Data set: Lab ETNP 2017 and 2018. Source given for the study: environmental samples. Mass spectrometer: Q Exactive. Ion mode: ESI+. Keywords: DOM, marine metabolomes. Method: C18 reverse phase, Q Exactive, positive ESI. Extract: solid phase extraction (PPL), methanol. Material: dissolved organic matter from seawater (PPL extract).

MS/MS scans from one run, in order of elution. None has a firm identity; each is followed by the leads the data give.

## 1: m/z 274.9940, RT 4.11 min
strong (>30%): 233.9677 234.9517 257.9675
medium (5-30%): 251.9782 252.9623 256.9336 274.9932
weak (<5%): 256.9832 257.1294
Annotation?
Likely inorganic or metal-containing ion.

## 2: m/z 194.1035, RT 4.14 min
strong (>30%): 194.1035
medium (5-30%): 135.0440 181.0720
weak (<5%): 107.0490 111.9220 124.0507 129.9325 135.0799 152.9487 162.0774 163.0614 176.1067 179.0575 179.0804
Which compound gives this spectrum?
Ion formula probably C8H12N5O+. The call may need more than this one scan.

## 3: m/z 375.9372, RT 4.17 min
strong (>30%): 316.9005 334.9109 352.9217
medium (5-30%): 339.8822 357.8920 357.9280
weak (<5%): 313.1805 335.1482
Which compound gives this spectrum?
Likely inorganic or metal-containing ion.

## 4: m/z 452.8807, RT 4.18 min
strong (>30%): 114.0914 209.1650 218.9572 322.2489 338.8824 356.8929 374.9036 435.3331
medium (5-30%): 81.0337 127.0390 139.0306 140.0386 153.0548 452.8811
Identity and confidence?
Likely inorganic or metal-containing ion. This scan alone may not settle the call.

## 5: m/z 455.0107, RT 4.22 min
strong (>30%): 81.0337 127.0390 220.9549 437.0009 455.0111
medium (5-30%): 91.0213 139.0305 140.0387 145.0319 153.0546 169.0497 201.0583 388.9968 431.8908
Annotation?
Precursor loses H2O to 437.0009. Fragments with one fitting formula: 169.0497 C8H9O4+, 153.0546 C8H9O3+, 127.0390 C6H7O3+, 81.0337 C5H5O+. No formula scored well. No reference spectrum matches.

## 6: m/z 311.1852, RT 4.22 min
strong (>30%): 209.1171 [C12H17O3+] 237.1120 [C13H17O4+ (C4H10O lost)]
medium (5-30%): 153.0545 [C8H9O3+] 255.1226 [C13H19O5+ (C4H8 lost)] 293.1746 [C17H25O4+ (H2O lost)] 311.1848 [C17H27O5+ precursor]
weak (<5%): 111.0439 [C6H7O2+] 181.0494 [C9H9O4+] 191.1065
Best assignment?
Likely formula C17H26O5 ([M+H]+, ion C17H27O5+).

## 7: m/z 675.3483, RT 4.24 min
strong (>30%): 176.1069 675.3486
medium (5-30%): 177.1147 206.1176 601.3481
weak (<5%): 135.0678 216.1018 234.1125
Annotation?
Precursor loses C2H2O3 to 601.3481. Ranked ion formulas (unconfirmed): C35H51N2O11+ (100% of fragment height). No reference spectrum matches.

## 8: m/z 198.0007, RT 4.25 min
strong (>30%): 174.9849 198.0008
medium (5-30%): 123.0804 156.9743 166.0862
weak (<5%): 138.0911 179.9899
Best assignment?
Likely metal adduct ion.

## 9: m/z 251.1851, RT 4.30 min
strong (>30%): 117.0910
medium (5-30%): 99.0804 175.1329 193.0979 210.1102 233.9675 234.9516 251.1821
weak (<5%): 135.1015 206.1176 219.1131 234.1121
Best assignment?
Fragments with one fitting formula: 117.0910 C6H13O2+. Ranked ion formulas (unconfirmed): C12H27O5+ (44% of fragment height). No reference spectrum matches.

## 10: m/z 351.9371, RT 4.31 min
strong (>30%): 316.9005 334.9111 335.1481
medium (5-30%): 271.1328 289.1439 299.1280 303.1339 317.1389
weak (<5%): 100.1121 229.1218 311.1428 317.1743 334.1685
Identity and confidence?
Precursor loses NH3 to 334.9111, H2O + NH3 to 316.9005. No formula scored well. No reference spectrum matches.

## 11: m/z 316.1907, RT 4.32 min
strong (>30%): 316.1917 [C19H26NO3+ precursor]
medium (5-30%): 146.0964 [C10H12N+] 215.1671 [C15H21N+•] 272.2010 [C18H26NO+ (CO2 lost)] 274.9442
weak (<5%): 120.0809 [C8H10N+] 148.1121 [C10H14N+] 174.1278 [C12H16N+] 176.1434 [C12H18N+] 200.1433 [C14H18N+] 254.1902 [C18H24N+ (CH2O3 lost)] 256.9337 281.1376 297.9603
What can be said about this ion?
Ion formula probably C19H26NO3+.

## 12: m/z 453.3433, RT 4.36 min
strong (>30%): 281.0997 435.3330 [C24H43N4O3+ (H2O lost)] 453.3435 [C24H45N4O4+ precursor]
medium (5-30%): 100.1121 [C6H14N+] 114.0914 [C6H12NO+] 195.0628 196.1696 [C12H22NO+] 213.1963 [C12H25N2O+] 322.2490 [C18H32N3O2+] 326.2804 [C18H36N3O2+] 338.8826 356.8931 367.1366 374.9037
Identity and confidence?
Likely formula C24H44N4O4 ([M+H]+, ion C24H45N4O4+).
Structure candidates for C24H44N4O4 [M+H]+, most likely first: O=C1CCCCCNC(=O)CCCCCNC(=O)CCCCCNC(=O)CCCCCN1 0.20; O=C1CCCCC(=O)NCCCCCCNC(=O)CCCCC(=O)NCCCCCCN1 0.17; CCC(C)C1NC(=O)C(CC(C)C)NC(=O)C(C(C)CC)NC(=O)C(CC(C)C)NC1=O 0.03; not listed 0.60

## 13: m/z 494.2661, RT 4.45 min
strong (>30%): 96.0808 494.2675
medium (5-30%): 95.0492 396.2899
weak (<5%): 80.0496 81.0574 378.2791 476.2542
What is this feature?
Precursor loses H3PO4 to 396.2899. Fragments with one fitting formula: 96.0808 C6H10N+, 95.0492 C6H7O+. No formula scored well. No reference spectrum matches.

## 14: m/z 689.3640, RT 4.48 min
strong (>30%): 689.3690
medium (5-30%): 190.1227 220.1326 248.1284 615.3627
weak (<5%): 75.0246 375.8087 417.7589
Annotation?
Precursor loses C2H2O3 to 615.3627. Ranked ion formulas (unconfirmed): C36H53N2O11+ (74% of fragment height). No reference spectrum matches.

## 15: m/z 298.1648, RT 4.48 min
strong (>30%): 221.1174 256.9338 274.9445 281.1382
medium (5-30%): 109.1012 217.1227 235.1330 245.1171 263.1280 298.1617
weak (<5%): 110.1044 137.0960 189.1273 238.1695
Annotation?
Likely formula C15H20O5 ([M+NH4]+, ion C15H24NO5+).

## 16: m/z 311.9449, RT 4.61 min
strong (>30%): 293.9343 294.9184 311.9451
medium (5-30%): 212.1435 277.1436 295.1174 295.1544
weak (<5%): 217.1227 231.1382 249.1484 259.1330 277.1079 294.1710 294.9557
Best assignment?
Precursor loses NH3 to 294.9184, H2O to 293.9343. No formula scored well. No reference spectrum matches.

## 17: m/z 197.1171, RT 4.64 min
strong (>30%): 135.1168 [C10H15+ (CH2O3 lost)] 174.0010 174.9850 179.1066 [C11H15O2+ (H2O lost)] 197.1170 [C11H17O3+ precursor]
medium (5-30%): 93.0699 [C7H9+] 107.0855 [C8H11+ (C3H6O3 lost)] 133.1012 [C10H13+ (CH2O2 + H2O lost)] 155.9902 161.0961 [C11H13O+ (2 H2O lost)]
weak (<5%): 105.0698 [C8H9+ (C3H8O3 lost)] 137.0961 [C9H13O+ (C2H4O2 lost)] 151.1118 [C10H15O+ (CH2O2 lost)] 192.0116
Annotation?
[M+H]+ of C11H16O3; a weak lead is Loliolide, CC1(C)CC(O)CC2(C)OC(=O)C=C12 or something close to it.
Structure candidates for C11H16O3 [M+H]+, most likely first: Loliolide, CC1(C)CC(O)CC2(C)OC(=O)C=C12 0.46; Cancrolide B, CC=CCC1=C(CC(C)O)C(=O)OC1 0.08; Pestalafuranone G, CC=CC1=C(CCC(C)O)COC1=O 0.07; not listed 0.39

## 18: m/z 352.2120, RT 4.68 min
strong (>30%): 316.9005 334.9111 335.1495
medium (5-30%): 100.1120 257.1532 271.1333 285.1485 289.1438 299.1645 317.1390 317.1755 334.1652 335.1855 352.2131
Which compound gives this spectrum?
Probably not a sample metabolite as such: calcium adduct ion, CaC13H34N3O5+.

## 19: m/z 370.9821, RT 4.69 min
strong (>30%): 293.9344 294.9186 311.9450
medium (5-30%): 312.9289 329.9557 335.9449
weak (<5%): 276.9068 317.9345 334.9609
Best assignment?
Likely inorganic or metal-containing ion.

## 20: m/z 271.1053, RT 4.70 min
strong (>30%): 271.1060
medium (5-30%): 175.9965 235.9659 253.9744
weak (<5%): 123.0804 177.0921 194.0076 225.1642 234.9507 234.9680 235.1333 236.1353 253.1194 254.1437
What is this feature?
The ion is C13H16N2NaO3+. This ion alone may not settle the call.

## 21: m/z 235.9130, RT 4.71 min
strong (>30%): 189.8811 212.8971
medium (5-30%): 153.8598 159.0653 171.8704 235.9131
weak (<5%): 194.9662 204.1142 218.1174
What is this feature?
Likely inorganic or metal-containing ion.

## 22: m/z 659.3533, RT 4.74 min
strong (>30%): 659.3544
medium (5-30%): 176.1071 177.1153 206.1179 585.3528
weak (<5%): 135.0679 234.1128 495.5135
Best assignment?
Precursor loses C2H2O3 to 585.3528. Ranked ion formulas (unconfirmed): C35H51N2O10+ (77% of fragment height). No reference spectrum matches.

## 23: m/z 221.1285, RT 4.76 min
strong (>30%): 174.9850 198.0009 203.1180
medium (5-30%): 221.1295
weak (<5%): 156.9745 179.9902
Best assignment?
Ion formula probably C12H17N2O2+. The call may need more than this one scan. Much of the strong signal is not assigned to this ion.

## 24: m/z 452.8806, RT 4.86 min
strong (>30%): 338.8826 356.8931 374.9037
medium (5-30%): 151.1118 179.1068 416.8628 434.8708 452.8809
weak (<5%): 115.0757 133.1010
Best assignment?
Likely inorganic or metal-containing ion.

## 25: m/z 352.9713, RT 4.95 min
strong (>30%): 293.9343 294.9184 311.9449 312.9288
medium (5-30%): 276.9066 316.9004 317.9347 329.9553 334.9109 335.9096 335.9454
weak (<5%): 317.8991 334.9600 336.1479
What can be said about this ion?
Likely inorganic or metal-containing ion.

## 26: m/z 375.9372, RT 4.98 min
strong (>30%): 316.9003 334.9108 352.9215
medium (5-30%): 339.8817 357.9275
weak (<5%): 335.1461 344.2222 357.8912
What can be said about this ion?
Likely inorganic or metal-containing ion.

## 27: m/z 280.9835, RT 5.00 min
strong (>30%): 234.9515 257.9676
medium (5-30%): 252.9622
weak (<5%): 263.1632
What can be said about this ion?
Likely inorganic or metal-containing ion.

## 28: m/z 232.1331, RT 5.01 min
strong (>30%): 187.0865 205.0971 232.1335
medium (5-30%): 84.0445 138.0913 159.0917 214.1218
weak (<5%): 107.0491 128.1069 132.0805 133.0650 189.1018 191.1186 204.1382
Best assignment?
Likely formula C14H17NO2 ([M+H]+, ion C14H18NO2+).

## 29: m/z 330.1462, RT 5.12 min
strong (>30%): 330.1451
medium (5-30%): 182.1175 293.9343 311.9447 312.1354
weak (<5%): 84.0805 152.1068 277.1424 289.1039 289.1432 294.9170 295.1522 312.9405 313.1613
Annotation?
Precursor loses H2O to 312.1354. Fragments with one fitting formula: 152.1068 C9H14NO+, 84.0805 C5H10N+. No formula scored well. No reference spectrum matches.
